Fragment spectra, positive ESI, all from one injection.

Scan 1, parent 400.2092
133.064 1.00 [C9H9O+] | 233.117 0.97 [C14H17O3+] | 88.113 0.69
187.111 0.28 [C13H15O+] | 159.118 0.21 | 383.177 0.16
119.087 0.16 | 337.178 0.16 | 169.102 0.10 [C13H13+]
300.165 0.08 | 157.100 0.07 [C12H13+] | 365.209 0.07
249.108 0.06 | 120.090 0.06 | 347.303 0.06
357.974 0.05 | 83.048 0.05 | 88.077 0.05
ID: Best ion formula, uncertain: C23H30NO5+. A better scan would help confirm this. Observed at 1.1 min.

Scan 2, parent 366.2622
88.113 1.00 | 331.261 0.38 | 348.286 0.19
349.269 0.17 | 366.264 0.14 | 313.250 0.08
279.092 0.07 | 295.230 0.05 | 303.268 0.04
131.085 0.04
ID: Best ion formula, uncertain: C21H36NO4+. A better scan would help confirm this. Observed at 1.1 min.

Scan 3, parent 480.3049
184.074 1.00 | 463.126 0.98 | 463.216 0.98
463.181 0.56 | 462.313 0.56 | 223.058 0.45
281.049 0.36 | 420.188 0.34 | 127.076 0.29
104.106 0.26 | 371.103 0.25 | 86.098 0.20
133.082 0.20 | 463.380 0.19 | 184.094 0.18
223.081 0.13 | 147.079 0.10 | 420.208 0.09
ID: Ion formula C23H47NO7P+; adduct and structure open. A better scan would help confirm this. Observed at 1.2 min.

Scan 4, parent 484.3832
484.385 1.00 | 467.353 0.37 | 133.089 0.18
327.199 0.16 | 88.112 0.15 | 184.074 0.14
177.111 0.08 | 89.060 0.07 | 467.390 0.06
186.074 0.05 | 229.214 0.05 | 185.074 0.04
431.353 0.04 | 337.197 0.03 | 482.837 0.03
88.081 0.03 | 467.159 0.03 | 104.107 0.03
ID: Small ions: 104.107 C5H14NO+, 89.060 C4H9O2+, 88.112 C5H14N+. Often a marker: 89.060 (polyethylene glycol unit); isomers are possible. Observed at 1.2 min.

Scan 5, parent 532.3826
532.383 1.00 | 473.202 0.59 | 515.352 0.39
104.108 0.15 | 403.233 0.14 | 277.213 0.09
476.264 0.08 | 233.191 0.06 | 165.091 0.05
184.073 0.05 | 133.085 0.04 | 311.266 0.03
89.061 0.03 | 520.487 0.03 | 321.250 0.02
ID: Ion formula C28H54NO8+; adduct and structure open. A better scan would help confirm this. Observed at 1.2 min.

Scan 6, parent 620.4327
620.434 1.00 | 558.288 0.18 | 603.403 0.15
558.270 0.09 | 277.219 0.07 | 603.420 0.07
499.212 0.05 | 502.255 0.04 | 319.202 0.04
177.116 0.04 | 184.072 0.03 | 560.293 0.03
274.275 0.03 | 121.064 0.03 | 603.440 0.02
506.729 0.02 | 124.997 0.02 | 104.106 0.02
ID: Best ion formula, uncertain: C32H62NO10+. A better scan would help confirm this. Observed at 1.2 min.

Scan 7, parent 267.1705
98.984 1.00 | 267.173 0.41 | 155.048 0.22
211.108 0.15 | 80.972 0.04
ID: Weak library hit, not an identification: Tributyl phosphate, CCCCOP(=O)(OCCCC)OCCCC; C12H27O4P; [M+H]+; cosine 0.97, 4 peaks. Ranked ion formulas (unconfirmed): C12H28O4P+ 0.12. Precursor loses C4H8 to 211.108. Observed at 1.2 min.

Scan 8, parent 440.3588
423.331 1.00 [C22H47O7+ loss of NH3] | 440.357 0.98 [precursor] | 283.172 0.18
423.273 0.14 | 133.088 0.12 | 405.273 0.09
89.060 0.08 [C4H9O2+] | 387.292 0.07 | 177.117 0.05
ID: Ion C22H50NO7+, likely [M+NH4]+ of C22H46O7; structure open. Class: Organooxygen compounds. A better scan would help confirm this. Observed at 1.2 min.
Possible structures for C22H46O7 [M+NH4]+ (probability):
- CCCCCCCCCCOCCOCCOCCOCCOCCOCCO (0.39)
- CC(C)CCCCCCCOCCOCCOCCOCCOCCOCCO (0.04)
- CCC(C)CCCCCCOCCOCCOCCOCCOCCOCCO (in silico) (0.03)
- not listed (0.54)

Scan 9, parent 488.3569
488.357 1.00 [precursor] | 471.331 0.48 [C26H47O7+ loss of NH3] | 415.212 0.41
359.207 0.25 [C18H31O7+ (piece *c1ccc(OCCOCCOCCOCCOCCOCCO)cc1)] | 119.085 0.17 [C9H11+] | 277.219 0.07
133.064 0.07 [C9H9O+] | 135.081 0.07 [C9H11O+] | 277.111 0.07
471.284 0.06 | 429.255 0.05 | 249.114 0.05 [C14H17O4+]
319.154 0.04 | 165.093 0.04 | 133.088 0.03
471.263 0.03 | 281.135 0.03 | 337.174 0.03
ID: [M+NH4]+ of C26H46O7, probably CC(C)(C)CC(C)(C)c1ccc(OCCOCCOCCOCCOCCOCCO)cc1. Class: Benzene and substituted derivatives. Observed at 1.2 min.
Possible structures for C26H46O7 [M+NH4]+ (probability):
- CC(C)(C)CC(C)(C)c1ccc(OCCOCCOCCOCCOCCOCCO)cc1 (0.75)
- not listed (0.25)

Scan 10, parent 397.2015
397.200 1.00 [precursor] | 135.081 0.42 [C9H11O+] | 207.102 0.39 [C12H15O3+]
263.127 0.35 [C15H19O4+] | 119.086 0.23 [C9H11+] | 133.065 0.19 [C9H9O+]
107.086 0.14 [C8H11+] | 199.112 0.08 [C14H15O+] | 149.097 0.07 [C10H13O+]
101.024 0.05 [C4H5O3+] | 157.102 0.05 [C12H13+] | 171.117 0.04 [C13H15+]
129.054 0.04 [C6H9O3+] | 145.102 0.04 [C11H13+] | 217.122 0.04 [C14H17O2+]
161.095 0.03 | 111.045 0.03 [C6H7O2+] | 173.096 0.03 [C12H13O+]
ID: Best ion formula, uncertain: C24H29O5+. Observed at 1.2 min.
Possible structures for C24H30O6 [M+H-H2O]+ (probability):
- Dimethyldibenzylidene sorbitol, Cc1ccc(C2OC3COC(c4ccc(C)c(C)c4)OC3C(C(O)CO)O2)cc1C (0.10)
- Cc1cc(C)cc(C2OC3COC(c4cc(C)cc(C)c4)OC3C(C(O)CO)O2)c1 (0.03)
- not listed (0.87)

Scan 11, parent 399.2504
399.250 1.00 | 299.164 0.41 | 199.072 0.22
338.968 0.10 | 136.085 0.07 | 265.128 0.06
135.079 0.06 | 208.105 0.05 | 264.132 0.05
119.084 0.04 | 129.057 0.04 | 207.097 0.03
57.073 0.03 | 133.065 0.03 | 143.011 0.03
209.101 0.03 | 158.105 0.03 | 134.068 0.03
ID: Best ion formula, uncertain: C18H40O7P+. Observed at 1.2 min.

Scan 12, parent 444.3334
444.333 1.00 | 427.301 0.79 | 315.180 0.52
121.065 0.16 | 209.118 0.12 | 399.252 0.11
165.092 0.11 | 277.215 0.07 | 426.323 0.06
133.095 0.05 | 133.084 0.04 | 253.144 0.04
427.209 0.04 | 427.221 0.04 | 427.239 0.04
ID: Best ion formula, uncertain: C24H46NO6+. A better scan would help confirm this. Observed at 1.2 min.

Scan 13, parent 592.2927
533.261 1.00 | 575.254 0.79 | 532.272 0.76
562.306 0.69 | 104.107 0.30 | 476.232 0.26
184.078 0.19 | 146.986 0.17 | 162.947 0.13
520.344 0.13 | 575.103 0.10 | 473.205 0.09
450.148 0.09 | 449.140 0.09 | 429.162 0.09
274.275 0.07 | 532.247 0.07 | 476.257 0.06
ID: Precursor loses C2H4O2 to 532.272. Small ions: 104.107 C5H14NO+. Often a marker: 104.107 (choline); isomers are possible. Observed at 1.2 min.

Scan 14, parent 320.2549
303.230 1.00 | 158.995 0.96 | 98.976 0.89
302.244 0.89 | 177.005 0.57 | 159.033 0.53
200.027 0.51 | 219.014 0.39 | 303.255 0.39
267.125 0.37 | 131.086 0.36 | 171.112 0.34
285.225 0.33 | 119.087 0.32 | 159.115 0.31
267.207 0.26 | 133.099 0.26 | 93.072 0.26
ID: Precursor loses NH3 to 303.230, H2O to 302.244. Observed at 1.4 min.

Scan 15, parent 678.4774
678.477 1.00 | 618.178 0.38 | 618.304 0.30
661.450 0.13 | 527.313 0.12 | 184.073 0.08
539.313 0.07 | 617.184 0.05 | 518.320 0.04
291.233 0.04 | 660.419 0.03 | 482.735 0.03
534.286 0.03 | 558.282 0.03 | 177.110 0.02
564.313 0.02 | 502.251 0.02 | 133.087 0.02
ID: Ion formula C35H68NO11+; adduct and structure open. A better scan would help confirm this. Observed at 1.5 min.

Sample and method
Organism: Rattus norvegicus
Study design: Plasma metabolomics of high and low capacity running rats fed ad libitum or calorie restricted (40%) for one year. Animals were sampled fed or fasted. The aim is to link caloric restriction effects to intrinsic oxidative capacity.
Method: reversed phase LC-QTOF
Time: 52 weeks of diet
Material: plasma
Feeding state: Fast
Genotype: low capacity runner
Treatment: ad libitum feeding
Project: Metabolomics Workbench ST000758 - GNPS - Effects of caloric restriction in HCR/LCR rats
